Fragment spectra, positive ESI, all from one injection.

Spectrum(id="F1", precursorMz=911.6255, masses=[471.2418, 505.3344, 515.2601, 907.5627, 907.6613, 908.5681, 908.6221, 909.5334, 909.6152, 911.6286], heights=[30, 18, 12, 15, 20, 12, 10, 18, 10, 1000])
Tentative composition C45H92NaO16+. This ion alone may not settle the call. RT = 6.2 min

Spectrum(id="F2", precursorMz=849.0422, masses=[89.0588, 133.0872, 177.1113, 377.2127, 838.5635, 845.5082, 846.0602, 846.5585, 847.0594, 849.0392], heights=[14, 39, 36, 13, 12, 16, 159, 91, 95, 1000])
Unassigned. RT = 7.3 min

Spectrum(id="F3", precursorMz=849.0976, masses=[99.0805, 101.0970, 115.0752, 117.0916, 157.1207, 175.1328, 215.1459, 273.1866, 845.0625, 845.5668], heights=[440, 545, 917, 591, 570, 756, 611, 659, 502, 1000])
Small ions: 117.0916 C6H13O2+, 99.0805 C6H11O+. RT = 8.4 min

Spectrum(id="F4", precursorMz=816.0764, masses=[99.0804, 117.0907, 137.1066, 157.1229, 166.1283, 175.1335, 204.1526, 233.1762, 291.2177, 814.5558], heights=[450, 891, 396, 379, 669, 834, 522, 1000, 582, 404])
Small ions: 157.1229 C9H17O2+, 99.0804 C6H11O+. RT = 8.4 min

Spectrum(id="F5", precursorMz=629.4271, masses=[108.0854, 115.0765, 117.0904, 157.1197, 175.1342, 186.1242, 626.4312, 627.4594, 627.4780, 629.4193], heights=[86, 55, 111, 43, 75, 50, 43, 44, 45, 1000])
Unassigned. RT = 8.4 min

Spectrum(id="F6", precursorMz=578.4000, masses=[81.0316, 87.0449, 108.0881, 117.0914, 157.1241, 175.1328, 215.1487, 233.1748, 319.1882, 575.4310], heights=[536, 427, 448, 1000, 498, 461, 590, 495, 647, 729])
Small ions: 117.0914 C6H13O2+, 87.0449 C4H7O2+. RT = 8.6 min

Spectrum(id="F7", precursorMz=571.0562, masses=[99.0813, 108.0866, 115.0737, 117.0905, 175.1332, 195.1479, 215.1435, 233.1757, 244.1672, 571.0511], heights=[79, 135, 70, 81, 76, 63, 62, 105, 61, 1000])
Small ions: 99.0813 C6H11O+. RT = 8.6 min

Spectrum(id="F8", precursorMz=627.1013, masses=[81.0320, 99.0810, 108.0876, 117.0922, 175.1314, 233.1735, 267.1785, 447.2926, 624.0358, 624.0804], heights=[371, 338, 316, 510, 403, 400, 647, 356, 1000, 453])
Small ions: 99.0810 C6H11O+. RT = 8.7 min

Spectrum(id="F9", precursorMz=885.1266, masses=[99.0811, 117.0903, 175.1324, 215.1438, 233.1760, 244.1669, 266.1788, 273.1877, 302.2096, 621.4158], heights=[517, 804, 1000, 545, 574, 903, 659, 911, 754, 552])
Small ions: 99.0811 C6H11O+. RT = 8.7 min

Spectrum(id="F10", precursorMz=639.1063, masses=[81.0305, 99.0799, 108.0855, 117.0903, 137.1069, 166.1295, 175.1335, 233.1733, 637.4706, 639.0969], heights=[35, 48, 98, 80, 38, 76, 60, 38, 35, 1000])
Small ions: 137.1069 C8H13N2+. RT = 8.8 min

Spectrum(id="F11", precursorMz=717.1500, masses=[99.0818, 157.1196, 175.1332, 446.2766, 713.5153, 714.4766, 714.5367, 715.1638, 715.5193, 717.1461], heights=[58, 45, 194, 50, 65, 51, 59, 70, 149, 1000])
Unassigned. RT = 8.8 min

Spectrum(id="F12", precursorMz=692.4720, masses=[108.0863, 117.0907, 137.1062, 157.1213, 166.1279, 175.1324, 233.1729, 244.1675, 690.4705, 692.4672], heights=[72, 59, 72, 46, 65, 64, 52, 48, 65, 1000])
Not annotated. RT = 9.1 min

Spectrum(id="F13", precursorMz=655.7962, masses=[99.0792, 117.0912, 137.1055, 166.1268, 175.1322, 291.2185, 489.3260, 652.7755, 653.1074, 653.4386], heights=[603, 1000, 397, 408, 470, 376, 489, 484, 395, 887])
Small ions: 117.0912 C6H13O2+. RT = 9.2 min

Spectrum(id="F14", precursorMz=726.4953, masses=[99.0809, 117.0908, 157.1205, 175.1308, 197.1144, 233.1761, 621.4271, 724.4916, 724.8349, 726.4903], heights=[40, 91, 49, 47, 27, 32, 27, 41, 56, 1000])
Small ions: 99.0809 C6H11O+. RT = 9.3 min

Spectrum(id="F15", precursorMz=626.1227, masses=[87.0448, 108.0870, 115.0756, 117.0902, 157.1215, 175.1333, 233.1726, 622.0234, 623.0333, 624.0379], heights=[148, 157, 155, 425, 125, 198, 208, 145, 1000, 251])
Small ions: 115.0756 C6H11O2+, 87.0448 C4H7O2+. RT = 9.4 min
